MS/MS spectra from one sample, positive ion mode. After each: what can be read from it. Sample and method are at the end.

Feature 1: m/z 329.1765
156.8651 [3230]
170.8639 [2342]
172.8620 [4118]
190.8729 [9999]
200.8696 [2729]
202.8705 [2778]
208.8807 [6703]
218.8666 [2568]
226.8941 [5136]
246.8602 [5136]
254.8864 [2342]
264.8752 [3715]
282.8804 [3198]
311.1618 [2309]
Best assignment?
No formula scored well. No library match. RT 683 s.

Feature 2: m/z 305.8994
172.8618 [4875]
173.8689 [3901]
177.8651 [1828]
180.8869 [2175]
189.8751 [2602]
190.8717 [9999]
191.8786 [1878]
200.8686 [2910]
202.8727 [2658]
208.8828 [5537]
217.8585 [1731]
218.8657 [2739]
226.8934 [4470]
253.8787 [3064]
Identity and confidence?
Likely inorganic or metal-containing ion. A better scan would help confirm this. RT 980 s.

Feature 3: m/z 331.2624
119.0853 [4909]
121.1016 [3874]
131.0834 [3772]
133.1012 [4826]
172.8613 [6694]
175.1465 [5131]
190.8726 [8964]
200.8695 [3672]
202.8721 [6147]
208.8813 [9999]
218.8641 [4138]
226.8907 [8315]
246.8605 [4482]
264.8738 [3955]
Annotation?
Ion formula C22H35O2+; adduct and structure open. Much of the strong signal is not assigned to this ion. RT 670 s.

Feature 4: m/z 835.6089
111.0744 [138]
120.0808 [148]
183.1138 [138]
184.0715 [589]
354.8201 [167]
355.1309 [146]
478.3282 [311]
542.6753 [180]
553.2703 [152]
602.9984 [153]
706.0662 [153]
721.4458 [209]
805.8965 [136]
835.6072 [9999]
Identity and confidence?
Low-mass fragments fit 120.0808 C8H10N+. Commonly read as 120.0808 (phenylalanine immonium), though other structures fit. No formula scored well. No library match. RT 715 s.

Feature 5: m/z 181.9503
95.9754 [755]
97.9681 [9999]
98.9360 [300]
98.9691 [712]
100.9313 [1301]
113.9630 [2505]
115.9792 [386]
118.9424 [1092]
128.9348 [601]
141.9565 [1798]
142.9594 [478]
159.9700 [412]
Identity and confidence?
Likely inorganic or metal-containing ion. RT 1020 s.

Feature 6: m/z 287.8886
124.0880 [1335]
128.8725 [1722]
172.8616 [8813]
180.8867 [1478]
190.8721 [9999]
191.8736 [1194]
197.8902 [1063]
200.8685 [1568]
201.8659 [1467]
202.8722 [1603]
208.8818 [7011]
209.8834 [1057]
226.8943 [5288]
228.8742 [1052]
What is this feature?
Likely inorganic or metal-containing ion. RT 982 s.

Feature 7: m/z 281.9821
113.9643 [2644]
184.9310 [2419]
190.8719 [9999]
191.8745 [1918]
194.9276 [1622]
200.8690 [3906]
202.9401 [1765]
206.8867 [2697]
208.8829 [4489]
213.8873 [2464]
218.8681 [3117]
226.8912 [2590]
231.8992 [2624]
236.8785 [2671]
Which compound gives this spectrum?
Likely inorganic or metal-containing ion. RT 632 s.

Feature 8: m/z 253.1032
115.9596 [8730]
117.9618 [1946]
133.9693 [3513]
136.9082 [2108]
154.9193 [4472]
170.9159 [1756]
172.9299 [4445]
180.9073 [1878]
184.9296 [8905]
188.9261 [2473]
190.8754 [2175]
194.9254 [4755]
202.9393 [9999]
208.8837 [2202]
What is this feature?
No formula scored well. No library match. RT 590 s.

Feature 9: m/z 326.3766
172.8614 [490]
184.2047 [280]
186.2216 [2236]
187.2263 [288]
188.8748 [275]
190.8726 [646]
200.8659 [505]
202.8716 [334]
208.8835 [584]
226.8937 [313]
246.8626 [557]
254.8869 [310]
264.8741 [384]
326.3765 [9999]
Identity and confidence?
[M]+ of C22H48N; a weak lead is Didecyl-dimethylammonium, CCCCCCCCCC[N+](C)(C)CCCCCCCCCC or something close to it. RT 608 s.

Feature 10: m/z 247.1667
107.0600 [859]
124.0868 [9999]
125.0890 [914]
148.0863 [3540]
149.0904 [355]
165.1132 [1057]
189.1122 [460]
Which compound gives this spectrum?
Tentative composition C12H19N6+. RT 975 s.
Annotated peaks: 107.0600 C6H7N2+ loss of C6H12N4; 124.0868 C6H10N3+ loss of C6H9N3; 148.0863 C8H10N3+ loss of C4H9N3; 165.1132 C8H13N4+ loss of C4H6N2; 189.1122 C10H13N4+ loss of C2H6N2

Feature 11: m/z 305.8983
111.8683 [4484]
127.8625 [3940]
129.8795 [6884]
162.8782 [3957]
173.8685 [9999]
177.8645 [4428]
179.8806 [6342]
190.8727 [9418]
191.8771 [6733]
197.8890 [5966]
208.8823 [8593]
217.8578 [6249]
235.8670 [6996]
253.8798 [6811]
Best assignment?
Likely inorganic or metal-containing ion. RT 1014 s.

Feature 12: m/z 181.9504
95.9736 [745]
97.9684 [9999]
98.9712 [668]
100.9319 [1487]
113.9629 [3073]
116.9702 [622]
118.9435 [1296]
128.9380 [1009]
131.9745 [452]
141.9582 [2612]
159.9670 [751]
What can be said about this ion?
Likely inorganic or metal-containing ion. RT 987 s.

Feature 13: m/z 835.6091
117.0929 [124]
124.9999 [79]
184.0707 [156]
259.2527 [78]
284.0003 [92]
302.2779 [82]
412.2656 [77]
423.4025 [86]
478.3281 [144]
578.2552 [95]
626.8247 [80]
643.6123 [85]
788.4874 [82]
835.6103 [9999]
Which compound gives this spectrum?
Tentative composition C48H85NO8P+. The selected precursor is its M+1 isotope peak. RT 720 s.

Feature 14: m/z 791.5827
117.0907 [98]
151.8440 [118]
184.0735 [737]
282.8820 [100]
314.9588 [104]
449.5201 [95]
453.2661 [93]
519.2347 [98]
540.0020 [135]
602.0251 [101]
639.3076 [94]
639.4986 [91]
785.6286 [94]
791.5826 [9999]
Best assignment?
Tentative composition C46H81NO7P+. The selected precursor is its M+1 isotope peak. RT 723 s.

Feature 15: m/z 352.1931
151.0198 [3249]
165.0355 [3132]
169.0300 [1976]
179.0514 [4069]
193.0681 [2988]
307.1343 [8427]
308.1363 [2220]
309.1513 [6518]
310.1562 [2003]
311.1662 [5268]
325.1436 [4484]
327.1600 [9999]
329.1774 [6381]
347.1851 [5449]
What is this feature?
Losses from the precursor: C2H7N to 307.1343. No formula scored well. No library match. RT 681 s.

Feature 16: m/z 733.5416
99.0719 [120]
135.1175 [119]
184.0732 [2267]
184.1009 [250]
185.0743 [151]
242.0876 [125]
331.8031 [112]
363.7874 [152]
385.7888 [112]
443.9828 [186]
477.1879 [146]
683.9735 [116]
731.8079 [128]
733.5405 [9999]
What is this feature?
Tentative composition C39H78N2O8P+. RT 704 s.
Annotated peaks: 135.1175 C10H15+; 184.0732 C5H15NO4P+; 733.5405 C39H78N2O8P+ (precursor)

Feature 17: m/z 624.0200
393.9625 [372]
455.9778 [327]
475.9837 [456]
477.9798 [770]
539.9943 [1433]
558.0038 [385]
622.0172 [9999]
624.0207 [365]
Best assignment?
Likely inorganic or metal-containing ion. RT 813 s.

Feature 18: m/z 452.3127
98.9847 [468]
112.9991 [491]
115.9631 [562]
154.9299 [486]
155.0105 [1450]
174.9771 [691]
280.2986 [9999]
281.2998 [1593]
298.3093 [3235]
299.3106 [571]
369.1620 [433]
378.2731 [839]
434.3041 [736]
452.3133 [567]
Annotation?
Tentatively the lipid LPE O-17:1 (C22H46NO6P, [M+H]+). RT 550 s.
Annotated peaks: 98.9847 H4O4P+; 112.9991 CH6O4P+; 155.0105 C3H8O5P+; 280.2986 C19H38N+ loss of C3H9O6P; 298.3093 C19H40NO+ loss of C3H7O5P; 378.2731 C19H41NO4P+ loss of C3H6O2; 434.3041 C22H45NO5P+ loss of H2O; 452.3133 C22H47NO6P+ (precursor)

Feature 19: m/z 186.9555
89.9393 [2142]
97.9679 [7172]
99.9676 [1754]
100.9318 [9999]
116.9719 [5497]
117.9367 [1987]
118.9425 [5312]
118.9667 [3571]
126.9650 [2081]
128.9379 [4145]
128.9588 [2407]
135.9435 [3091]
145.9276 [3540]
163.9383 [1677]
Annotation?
Likely inorganic or metal-containing ion. A better scan would help confirm this. RT 1020 s.

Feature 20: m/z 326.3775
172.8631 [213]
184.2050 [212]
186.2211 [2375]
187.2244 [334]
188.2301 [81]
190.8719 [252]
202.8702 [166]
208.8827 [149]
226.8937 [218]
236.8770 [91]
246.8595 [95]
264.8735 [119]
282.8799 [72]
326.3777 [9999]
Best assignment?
[M]+ of C22H48N; probably Didecyl-dimethylammonium, CCCCCCCCCC[N+](C)(C)CCCCCCCCCC or a near isomer. Class: Organonitrogen compounds. RT 609 s.
Structure candidates for C22H48N [M]+, most likely first: Didecyl-dimethylammonium, CCCCCCCCCC[N+](C)(C)CCCCCCCCCC, p=34%; none of these, p=66%
Annotated peaks: 184.2050 C12H26N+ loss of C10H22; 186.2211 C12H28N+ loss of C10H20; 326.3777 C22H48N+ (precursor)

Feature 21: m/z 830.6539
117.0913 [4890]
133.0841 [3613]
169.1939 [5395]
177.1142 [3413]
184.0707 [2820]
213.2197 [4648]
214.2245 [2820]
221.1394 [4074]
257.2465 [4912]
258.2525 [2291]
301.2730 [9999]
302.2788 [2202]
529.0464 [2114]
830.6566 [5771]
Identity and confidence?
Low-mass fragments fit 169.1939 C12H25+, 117.0913 C6H13O2+. No formula scored well. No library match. RT 718 s.

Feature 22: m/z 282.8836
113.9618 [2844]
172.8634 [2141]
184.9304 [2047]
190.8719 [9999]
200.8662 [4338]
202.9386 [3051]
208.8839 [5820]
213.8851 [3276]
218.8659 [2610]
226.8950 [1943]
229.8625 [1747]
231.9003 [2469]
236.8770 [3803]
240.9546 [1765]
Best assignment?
Likely inorganic or metal-containing ion. RT 617 s.

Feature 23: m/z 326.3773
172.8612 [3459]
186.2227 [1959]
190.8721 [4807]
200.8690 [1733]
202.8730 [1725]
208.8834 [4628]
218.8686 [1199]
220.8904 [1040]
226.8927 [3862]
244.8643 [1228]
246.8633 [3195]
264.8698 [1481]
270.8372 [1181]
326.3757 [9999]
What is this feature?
Tentative composition C22H48N+. Much of the strong signal is not assigned to this ion. RT 620 s.

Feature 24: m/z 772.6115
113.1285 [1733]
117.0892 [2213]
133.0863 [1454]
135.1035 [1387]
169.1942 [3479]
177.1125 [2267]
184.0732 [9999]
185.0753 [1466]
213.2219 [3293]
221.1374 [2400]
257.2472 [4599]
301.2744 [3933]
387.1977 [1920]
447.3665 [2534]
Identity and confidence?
Low-mass fragments fit 169.1942 C12H25+. No formula scored well. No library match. RT 700 s.

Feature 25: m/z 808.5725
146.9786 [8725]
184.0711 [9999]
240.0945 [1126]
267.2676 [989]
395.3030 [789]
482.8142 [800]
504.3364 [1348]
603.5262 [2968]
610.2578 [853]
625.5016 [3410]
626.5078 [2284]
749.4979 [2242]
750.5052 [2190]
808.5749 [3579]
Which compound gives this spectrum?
C42H83NO11P+; most likely C42H82NO11P as [M+H]+. No structure assigned. A better scan would help confirm this. RT 778 s.
Structure candidates for C42H82NO11P [M+H]+, most likely first: CCCCCCCCCCCCCCCC(=O)OCC(COP(=O)([O-])OCC[N+](C)(C)C)OC(=O)CCCCCCCC1OOC(CCCCCCCC)O1, p=29%; none of these, p=71%
Annotated peaks: 146.9786 C3HNO6+•; 184.0711 C9H12O4+•; 267.2676 C18H35O+; 625.5016 C37H69O7+ loss of C5H14NO4P; 749.4979 C39H74O11P+ loss of C3H9N; 808.5749 C42H83NO11P+ (precursor)

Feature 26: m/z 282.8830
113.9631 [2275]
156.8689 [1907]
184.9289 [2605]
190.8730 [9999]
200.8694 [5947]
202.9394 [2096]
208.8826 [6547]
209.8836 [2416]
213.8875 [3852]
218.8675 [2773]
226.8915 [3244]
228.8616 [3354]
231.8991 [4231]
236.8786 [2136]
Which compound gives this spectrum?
Likely inorganic or metal-containing ion. RT 618 s.

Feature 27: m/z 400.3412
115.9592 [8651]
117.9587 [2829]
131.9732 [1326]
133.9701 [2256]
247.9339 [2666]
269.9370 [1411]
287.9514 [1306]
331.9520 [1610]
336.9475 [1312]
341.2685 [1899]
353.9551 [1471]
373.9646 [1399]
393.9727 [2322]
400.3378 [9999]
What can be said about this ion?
Tentative composition C23H46NO4+. Much of the strong signal is not assigned to this ion. RT 553 s.

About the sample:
Organism: Homo sapiens
Acquired on: maXis
Material: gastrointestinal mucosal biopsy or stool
Method: aqueous extract, maXis
Title: Human dataset
Tags: Human, Gastrointestinal tract
MassIVE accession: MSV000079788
